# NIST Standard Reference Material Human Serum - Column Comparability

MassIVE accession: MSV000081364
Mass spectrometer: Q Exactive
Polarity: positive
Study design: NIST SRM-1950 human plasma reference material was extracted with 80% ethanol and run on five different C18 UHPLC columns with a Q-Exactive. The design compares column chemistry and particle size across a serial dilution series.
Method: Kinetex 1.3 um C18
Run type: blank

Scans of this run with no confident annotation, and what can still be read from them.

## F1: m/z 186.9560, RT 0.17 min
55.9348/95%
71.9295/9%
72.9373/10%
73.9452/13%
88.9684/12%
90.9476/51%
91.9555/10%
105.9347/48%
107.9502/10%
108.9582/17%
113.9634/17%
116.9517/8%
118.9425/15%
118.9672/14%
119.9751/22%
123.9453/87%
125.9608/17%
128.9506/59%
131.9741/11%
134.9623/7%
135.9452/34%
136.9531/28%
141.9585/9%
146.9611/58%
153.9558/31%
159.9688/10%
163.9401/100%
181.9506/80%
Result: Reads as inorganic or metal-containing ion. Estimated probability 0.80.

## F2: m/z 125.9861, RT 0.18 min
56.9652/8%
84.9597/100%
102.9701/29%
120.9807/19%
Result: Likely calcium adduct ion: CaC3H4NO2+. Estimated probability 0.65.

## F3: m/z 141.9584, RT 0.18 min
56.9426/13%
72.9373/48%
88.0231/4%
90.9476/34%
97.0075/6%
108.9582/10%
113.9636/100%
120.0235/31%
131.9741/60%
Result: Reads as inorganic or metal-containing ion. Estimated probability 0.80.

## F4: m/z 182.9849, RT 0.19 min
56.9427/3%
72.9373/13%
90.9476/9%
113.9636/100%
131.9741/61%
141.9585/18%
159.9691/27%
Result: Reads as inorganic or metal-containing ion. Estimated probability 0.80.

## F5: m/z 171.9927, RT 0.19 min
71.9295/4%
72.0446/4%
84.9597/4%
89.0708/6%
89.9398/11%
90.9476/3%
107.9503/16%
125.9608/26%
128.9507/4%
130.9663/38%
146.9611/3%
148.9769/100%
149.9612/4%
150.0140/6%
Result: Reads as inorganic or metal-containing ion. Estimated probability 0.80.

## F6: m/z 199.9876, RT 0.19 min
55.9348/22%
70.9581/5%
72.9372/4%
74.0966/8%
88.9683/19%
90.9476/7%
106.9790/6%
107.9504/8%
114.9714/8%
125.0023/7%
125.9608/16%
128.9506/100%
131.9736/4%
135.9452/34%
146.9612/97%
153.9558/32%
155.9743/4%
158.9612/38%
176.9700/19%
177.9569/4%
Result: Reads as inorganic or metal-containing ion. Estimated probability 0.80.

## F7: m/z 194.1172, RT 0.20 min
58.0655/17% "C3H8N+ (loss of C8H8O2)"
89.0598/4%
107.0487/2% "C7H7O+ (loss of C4H9NO)"
108.9608/2%
109.9586/7%
130.0166/2%
135.0439/55% "C8H7O2+ (loss of C3H9N)"
136.0475/2%
149.0593/2%
152.9385/3%
166.9711/3%
170.9727/2%
176.9719/2%
194.1174/100% "C11H16NO2+ (precursor)"
Result: The ion is C11H16NO2+. This scan alone may not settle the call. Estimated probability 0.97.
Ranked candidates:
4-[2-(methylamino)propyl]benzoic acid, CNC(C)Cc1ccc(C(=O)O)cc1 as [M+H]+ (5%)
3,4-Methylenedioxy-N-methylamphetamine (MDMA), CNC(C)Cc1ccc2c(c1)OCO2 as [M+H]+ (5%)
(4-carboxyphenyl)methyl-trimethylazanium, C[N+](C)(C)Cc1ccc(C(=O)O)cc1 as [M]+ (5%)
not listed (85%)

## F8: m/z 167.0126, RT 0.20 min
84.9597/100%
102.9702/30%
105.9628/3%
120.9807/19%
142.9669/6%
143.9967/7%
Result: Reads as inorganic or metal-containing ion. Estimated probability 0.80.

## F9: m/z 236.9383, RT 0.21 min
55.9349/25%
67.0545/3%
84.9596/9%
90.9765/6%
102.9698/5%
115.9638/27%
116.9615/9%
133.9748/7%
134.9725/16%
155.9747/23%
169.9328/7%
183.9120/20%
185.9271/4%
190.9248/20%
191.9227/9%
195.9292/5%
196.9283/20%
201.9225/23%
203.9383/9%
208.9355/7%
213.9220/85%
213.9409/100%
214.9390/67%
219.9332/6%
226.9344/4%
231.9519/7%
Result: Reads as inorganic or metal-containing ion. Estimated probability 0.80.

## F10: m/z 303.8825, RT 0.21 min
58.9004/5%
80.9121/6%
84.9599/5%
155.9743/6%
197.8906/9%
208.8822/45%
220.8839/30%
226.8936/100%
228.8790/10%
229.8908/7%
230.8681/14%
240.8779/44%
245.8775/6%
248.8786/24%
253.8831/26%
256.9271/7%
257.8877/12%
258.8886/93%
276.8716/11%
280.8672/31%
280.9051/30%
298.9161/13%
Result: Reads as inorganic or metal-containing ion. Estimated probability 0.65.

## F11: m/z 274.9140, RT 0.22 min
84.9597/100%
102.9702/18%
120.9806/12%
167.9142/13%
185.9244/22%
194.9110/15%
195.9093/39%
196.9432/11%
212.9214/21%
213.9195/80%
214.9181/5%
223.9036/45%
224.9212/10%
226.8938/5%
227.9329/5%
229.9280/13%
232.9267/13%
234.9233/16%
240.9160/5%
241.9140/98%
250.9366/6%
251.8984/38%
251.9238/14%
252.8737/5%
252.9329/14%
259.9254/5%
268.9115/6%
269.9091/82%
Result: Reads as inorganic or metal-containing ion. Estimated probability 0.80.

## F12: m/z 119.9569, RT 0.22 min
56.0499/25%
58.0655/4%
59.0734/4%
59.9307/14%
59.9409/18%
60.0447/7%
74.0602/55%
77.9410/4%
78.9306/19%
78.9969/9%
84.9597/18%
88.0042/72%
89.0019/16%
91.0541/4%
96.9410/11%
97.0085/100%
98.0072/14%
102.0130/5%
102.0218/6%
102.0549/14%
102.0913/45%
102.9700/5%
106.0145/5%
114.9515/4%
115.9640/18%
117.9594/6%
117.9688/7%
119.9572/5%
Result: No confident formula. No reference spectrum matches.

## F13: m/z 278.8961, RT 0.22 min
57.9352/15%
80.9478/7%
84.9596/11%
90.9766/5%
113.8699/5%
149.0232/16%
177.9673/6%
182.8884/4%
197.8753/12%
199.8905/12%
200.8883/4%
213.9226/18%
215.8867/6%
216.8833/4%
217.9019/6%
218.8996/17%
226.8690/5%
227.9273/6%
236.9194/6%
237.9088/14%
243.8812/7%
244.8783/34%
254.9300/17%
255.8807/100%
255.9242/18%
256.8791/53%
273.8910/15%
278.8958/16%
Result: Reads as inorganic or metal-containing ion. Estimated probability 0.80.

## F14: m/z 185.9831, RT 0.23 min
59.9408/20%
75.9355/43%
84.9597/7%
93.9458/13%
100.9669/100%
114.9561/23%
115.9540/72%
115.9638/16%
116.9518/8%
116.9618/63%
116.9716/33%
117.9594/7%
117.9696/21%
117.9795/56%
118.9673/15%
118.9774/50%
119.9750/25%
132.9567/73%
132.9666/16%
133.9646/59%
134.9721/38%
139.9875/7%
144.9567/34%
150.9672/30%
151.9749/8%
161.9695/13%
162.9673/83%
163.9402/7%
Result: Reads as inorganic or metal-containing ion. Estimated probability 0.80.

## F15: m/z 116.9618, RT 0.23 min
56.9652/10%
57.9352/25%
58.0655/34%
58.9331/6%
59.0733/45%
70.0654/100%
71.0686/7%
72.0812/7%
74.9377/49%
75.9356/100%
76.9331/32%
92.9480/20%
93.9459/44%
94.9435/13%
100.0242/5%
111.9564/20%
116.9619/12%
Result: Reads as inorganic or metal-containing ion. Estimated probability 0.80.

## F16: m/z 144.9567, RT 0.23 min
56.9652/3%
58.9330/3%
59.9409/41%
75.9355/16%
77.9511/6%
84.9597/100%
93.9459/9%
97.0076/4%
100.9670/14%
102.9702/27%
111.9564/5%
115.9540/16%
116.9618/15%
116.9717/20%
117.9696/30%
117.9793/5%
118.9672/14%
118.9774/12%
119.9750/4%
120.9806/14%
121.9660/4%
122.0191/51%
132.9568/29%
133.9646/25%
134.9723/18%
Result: Reads as inorganic or metal-containing ion. Estimated probability 0.80.

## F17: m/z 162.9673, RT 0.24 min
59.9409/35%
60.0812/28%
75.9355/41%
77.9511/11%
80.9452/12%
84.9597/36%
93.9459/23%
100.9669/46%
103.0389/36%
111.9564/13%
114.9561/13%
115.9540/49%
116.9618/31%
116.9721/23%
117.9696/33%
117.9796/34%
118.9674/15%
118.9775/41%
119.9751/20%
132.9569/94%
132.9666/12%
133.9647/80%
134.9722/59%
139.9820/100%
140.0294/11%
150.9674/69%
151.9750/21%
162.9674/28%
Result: Reads as inorganic or metal-containing ion. Estimated probability 0.80.

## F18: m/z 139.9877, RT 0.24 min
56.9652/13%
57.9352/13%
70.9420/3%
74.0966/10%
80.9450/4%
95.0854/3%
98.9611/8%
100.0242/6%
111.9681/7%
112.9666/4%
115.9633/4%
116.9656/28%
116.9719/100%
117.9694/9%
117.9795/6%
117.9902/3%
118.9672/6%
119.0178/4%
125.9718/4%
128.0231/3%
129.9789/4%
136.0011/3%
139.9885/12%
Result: Reads as inorganic or metal-containing ion. Estimated probability 0.80.

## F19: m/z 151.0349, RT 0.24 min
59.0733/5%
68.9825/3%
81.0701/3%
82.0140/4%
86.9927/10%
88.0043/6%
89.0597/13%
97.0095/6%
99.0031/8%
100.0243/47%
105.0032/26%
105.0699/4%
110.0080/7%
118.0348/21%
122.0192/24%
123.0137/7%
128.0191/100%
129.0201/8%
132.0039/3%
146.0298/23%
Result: Likely magnesium adduct ion: MgC5H7N2O2+. Estimated probability 0.69.
